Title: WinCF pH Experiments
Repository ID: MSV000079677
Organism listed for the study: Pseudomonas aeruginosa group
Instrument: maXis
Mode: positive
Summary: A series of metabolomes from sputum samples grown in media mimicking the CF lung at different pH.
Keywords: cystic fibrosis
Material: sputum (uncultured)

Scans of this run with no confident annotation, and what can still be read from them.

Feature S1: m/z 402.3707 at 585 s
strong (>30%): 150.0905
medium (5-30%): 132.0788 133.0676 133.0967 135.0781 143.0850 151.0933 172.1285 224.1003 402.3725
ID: Ion formula probably C27H48NO+. This scan alone may not settle the call.
Peak formulas, by exact mass: 143.0850 = C11H11+ | 150.0905 = C9H12NO+ | 402.3725 = C27H48NO+ (precursor)

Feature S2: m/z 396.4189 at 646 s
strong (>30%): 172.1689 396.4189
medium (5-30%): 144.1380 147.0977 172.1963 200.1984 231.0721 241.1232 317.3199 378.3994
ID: Ion formula probably C26H54NO+.

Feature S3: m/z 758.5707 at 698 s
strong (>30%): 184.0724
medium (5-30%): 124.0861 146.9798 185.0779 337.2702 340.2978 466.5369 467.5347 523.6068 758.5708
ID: Likely the lipid PC 34:2 (C42H80NO8P, [M+H]+).
Peak formulas, by exact mass: 340.2978 = C24H38N+ | 466.5369 = C32H68N+ | 758.5708 = C42H81NO8P+ (precursor)
